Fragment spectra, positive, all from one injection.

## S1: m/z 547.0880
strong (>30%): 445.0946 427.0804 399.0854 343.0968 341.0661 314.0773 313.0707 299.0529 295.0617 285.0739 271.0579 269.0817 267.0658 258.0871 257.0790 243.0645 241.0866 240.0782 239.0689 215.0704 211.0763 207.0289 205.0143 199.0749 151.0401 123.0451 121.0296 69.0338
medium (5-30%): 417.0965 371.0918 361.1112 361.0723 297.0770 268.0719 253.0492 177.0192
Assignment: C28H19O12+; most likely C28H18O12 as [M+H]+. No structure assigned. This scan alone may not settle the call. Retention time: 2.3 min.
Peak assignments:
  445.0946 C25H17O8+
  427.0804 C25H15O7+
  417.0965 C24H17O7+
  399.0854 C24H15O6+
  371.0918 C23H15O5+
  361.0723 C21H13O6+
  343.0968 C22H15O4+
  341.0661 C18H13O7+
  313.0707 C17H13O6+
  299.0529 C16H11O6+
  297.0770 C17H13O5+
  285.0739 C16H13O5+
  271.0579 C15H11O5+
  269.0817 C16H13O4+
  267.0658 C16H11O4+
  253.0492 C15H9O4+
  243.0645 C14H11O4+
  239.0689 C15H11O3+
  215.0704 C13H11O3+
  211.0763 C14H11O2+
  207.0289 C10H7O5+
  199.0749 C13H11O2+
  177.0192 C9H5O4+
  151.0401 C8H7O3+
  123.0451 C7H7O2+
  121.0296 C7H5O2+
  69.0338 C4H5O+

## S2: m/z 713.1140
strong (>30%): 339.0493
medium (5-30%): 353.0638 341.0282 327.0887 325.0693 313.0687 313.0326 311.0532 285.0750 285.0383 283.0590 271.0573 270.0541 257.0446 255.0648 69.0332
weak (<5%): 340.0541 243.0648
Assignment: Ion formula probably C36H25O16+. Retention time: 2.5 min.
Peak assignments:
  353.0638 C19H13O7+
  341.0282 C17H9O8+
  339.0493 C18H11O7+
  325.0693 C18H13O6+
  313.0687 C17H13O6+
  313.0326 C16H9O7+
  311.0532 C17H11O6+
  285.0750 C16H13O5+
  285.0383 C15H9O6+
  283.0590 C16H11O5+
  271.0573 C15H11O5+
  257.0446 C14H9O5+
  255.0648 C15H11O4+
  243.0648 C14H11O4+
  69.0332 C4H5O+

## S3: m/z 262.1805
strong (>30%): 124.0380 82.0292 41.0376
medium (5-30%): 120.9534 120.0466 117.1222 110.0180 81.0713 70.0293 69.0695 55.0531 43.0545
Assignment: Ion formula probably C16H24NO2+. Retention time: 2.2 min.
Structure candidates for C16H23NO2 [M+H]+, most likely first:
  Hypocrellutin B, CC1CC(C)C2c3c(cc[nH]c3=O)OC(C)(C1)C2C 0.16
  deoxy-PF1140, CC1CC(C)C2c3c(ccnc3O)OC(C)C2(C)C1 0.05
  Hypocrellutin C, CC1CC(C)C2c3c(O)ccnc3OC(C)(C1)C2C 0.03
  none of these 0.76
Peak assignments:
  124.0380 C6H6NO2+
  82.0292 C4H4NO+
  81.0713 C6H9+
  70.0293 C3H4NO+
  69.0695 C5H9+
  55.0531 C4H7+
  43.0545 C3H7+
  41.0376 C3H5+

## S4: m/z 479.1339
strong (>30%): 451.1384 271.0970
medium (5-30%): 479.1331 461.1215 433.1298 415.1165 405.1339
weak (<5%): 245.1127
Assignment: Ion formula probably C26H23O9+. Retention time: 2.5 min.
Peak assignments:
  479.1331 C26H23O9+ precursor
  461.1215 C26H21O8+
  451.1384 C25H23O8+
  433.1298 C25H21O7+
  415.1165 C25H19O6+
  405.1339 C24H21O6+
  271.0970 C16H15O4+

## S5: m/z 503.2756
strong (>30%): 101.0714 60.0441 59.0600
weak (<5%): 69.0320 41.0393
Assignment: Low-mass fragments fit 101.0714 C4H9N2O+, 60.0441 C2H6NO+, 59.0600 C2H7N2+. Formula: undetermined. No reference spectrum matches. Retention time: 2.7 min.

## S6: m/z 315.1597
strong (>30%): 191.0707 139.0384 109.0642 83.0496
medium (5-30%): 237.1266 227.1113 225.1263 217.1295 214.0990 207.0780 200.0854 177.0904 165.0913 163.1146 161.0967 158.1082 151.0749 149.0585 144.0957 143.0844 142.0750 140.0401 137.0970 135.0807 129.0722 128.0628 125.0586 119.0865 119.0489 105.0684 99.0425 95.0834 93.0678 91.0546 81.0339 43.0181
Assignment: Ion formula probably C19H23O4+. This scan alone may not settle the call. Retention time: 2.6 min.
Peak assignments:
  237.1266 C17H17O+
  225.1263 C16H17O+
  191.0707 C11H11O3+
  177.0904 C11H13O2+
  165.0913 C10H13O2+
  161.0967 C11H13O+
  151.0749 C9H11O2+
  149.0585 C9H9O2+
  143.0844 C11H11+
  139.0384 C7H7O3+
  137.0970 C9H13O+
  135.0807 C9H11O+
  125.0586 C7H9O2+
  119.0865 C9H11+
  119.0489 C8H7O+
  109.0642 C7H9O+
  105.0684 C8H9+
  99.0425 C5H7O2+
  95.0834 C7H11+
  93.0678 C7H9+
  91.0546 C7H7+
  83.0496 C5H7O+
  81.0339 C5H5O+
  43.0181 C2H3O+

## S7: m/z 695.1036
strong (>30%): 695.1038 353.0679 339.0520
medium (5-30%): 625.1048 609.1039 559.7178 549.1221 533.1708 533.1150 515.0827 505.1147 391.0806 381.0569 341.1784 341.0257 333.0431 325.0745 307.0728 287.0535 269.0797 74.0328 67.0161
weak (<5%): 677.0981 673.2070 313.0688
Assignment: Ion formula probably C36H23O15+. Another ion of the same compound would help confirm this. Retention time: 2.5 min.

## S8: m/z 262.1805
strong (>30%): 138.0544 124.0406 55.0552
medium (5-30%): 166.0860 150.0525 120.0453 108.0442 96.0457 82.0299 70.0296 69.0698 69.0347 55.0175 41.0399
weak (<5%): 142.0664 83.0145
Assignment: C16H24NO2+; most likely C16H23NO2 as [M+H]+. No structure assigned. Retention time: 2.6 min.
Structure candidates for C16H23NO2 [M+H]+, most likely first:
  C=CC1(C)CC(C)CC(C)C1c1c(O)cc[nH]c1=O 0.24
  deoxy-PF1140, CC1CC(C)C2c3c(ccnc3O)OC(C)C2(C)C1 0.22
  Hypocrellutin B, CC1CC(C)C2c3c(cc[nH]c3=O)OC(C)(C1)C2C 0.05
  CC=C(C)CC(C)CC(C)=Cc1c(O)cc[nH]c1=O 0.05
  none of these 0.44
Peak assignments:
  166.0860 C9H12NO2+
  142.0664 C10H8N+
  138.0544 C7H8NO2+
  124.0406 C6H6NO2+
  120.0453 C7H6NO+
  108.0442 C6H6NO+
  96.0457 C5H6NO+
  82.0299 C4H4NO+
  70.0296 C3H4NO+
  69.0698 C5H9+
  69.0347 C4H5O+
  55.0552 C4H7+
  55.0175 C3H3O+
  41.0399 C3H5+

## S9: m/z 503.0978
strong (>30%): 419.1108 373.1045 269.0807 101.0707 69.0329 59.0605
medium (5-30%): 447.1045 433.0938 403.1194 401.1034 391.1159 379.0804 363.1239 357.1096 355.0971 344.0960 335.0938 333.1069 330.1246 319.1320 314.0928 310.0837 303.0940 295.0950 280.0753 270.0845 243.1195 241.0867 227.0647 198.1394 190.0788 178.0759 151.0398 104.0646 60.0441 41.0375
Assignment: Low-mass fragments fit 101.0707 C4H9N2O+, 60.0441 C2H6NO+, 59.0605 C2H7N2+, 41.0375 C3H5+. Formula: undetermined. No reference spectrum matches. Retention time: 2.6 min.

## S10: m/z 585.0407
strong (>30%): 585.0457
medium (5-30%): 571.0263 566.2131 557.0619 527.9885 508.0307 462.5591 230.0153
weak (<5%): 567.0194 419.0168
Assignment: Ion formula probably C28H18KO12+. Another ion of the same compound would help confirm this. Retention time: 2.3 min.

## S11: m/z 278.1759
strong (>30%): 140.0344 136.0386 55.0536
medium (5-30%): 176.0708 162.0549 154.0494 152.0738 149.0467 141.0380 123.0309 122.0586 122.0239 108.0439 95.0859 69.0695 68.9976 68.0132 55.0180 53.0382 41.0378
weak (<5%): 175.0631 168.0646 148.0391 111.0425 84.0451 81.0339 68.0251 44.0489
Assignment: Ion formula probably C16H24NO3+. Retention time: 2.6 min.
Structure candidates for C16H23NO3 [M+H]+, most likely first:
  Cordypyridone B, C=CC1(C)CC(C)CC(C)C1c1c(O)ccn(O)c1=O 0.10
  CC1CC(C)C2c3c(ccn(O)c3=O)OC(C)C2(C)C1 0.10
  Hypocrellutin A, CC1CC(C)C2c3c(ccn(O)c3=O)OC(C)(C1)C2C 0.04
  C=CCC1CC(C)CC(C)C1c1c(O)ccn(O)c1=O 0.03
  none of these 0.73
Peak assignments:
  176.0708 C10H10NO2+
  168.0646 C8H10NO3+
  162.0549 C9H8NO2+
  154.0494 C7H8NO3+
  148.0391 C8H6NO2+
  140.0344 C6H6NO3+
  136.0386 C7H6NO2+
  122.0586 C7H8NO+
  122.0239 C6H4NO2+
  111.0425 C6H7O2+
  108.0439 C6H6NO+
  95.0859 C7H11+
  84.0451 C4H6NO+
  81.0339 C5H5O+
  69.0695 C5H9+
  68.9976 C3HO2+
  68.0132 C3H2NO+
  55.0536 C4H7+
  55.0180 C3H3O+
  53.0382 C4H5+
  44.0489 C2H6N+
  41.0378 C3H5+

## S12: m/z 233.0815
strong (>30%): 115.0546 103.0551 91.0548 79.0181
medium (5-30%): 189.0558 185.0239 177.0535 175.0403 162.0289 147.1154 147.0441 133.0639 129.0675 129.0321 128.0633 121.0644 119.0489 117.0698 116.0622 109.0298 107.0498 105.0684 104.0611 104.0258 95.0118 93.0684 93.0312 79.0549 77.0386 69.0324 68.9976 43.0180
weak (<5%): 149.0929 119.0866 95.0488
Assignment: C13H13O4+; most likely C13H12O4 as [M+H]+. No structure assigned. Retention time: 2.6 min.
Peak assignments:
  189.0558 C11H9O3+
  177.0535 C10H9O3+
  175.0403 C10H7O3+
  147.0441 C9H7O2+
  133.0639 C9H9O+
  129.0321 C9H5O+
  121.0644 C8H9O+
  119.0866 C9H11+
  119.0489 C8H7O+
  117.0698 C9H9+
  115.0546 C9H7+
  109.0298 C6H5O2+
  107.0498 C7H7O+
  105.0684 C8H9+
  103.0551 C8H7+
  95.0488 C6H7O+
  95.0118 C5H3O2+
  93.0684 C7H9+
  91.0548 C7H7+
  79.0549 C6H7+
  79.0181 C5H3O+
  77.0386 C6H5+
  69.0324 C4H5O+
  68.9976 C3HO2+
  43.0180 C2H3O+

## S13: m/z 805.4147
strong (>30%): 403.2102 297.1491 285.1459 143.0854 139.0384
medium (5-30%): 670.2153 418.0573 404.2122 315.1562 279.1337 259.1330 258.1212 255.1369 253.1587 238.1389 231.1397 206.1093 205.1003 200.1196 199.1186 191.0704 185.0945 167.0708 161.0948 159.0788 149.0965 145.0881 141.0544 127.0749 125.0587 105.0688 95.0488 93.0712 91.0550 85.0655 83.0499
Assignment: Likely Citreoviridin, COc1cc(=O)oc(C=CC=CC=CC(C)=CC2(C)OC(C)C(C)(O)C2O)c1C or a close isomer (C23H30O6, [2M+H]+). Another ion of the same compound would help confirm this. Retention time: 2.6 min.
Peak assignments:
  403.2102 C23H31O6+
  315.1562 C19H23O4+
  297.1491 C19H21O3+
  285.1459 C18H21O3+
  259.1330 C16H19O3+
  255.1369 C17H19O2+
  253.1587 C18H21O+
  231.1397 C15H19O2+
  205.1003 C16H13+
  191.0704 C11H11O3+
  185.0945 C13H13O+
  167.0708 C9H11O3+
  161.0948 C11H13O+
  159.0788 C11H11O+
  149.0965 C10H13O+
  143.0854 C11H11+
  141.0544 C7H9O3+
  139.0384 C7H7O3+
  127.0749 C7H11O2+
  125.0587 C7H9O2+
  105.0688 C8H9+
  95.0488 C6H7O+
  93.0712 C7H9+
  91.0550 C7H7+
  85.0655 C5H9O+
  83.0499 C5H7O+

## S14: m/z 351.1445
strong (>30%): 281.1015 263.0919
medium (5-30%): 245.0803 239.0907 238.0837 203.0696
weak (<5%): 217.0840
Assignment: Likely metal adduct ion. Retention time: 2.5 min.

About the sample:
Organism: Penicillium phoeniceum
Acquired on: 6545 Q-TOF LC/MS
This injection: time: 11 days; strain: CBS 249.31; extract: diluted in acetonitrile; medium: CY90; genotype: wild type
Title: Phoenicin switch: Penicillium atrosanguineum on various growth media dataset 2
Tags: Penicillium, phoenicin
Accession: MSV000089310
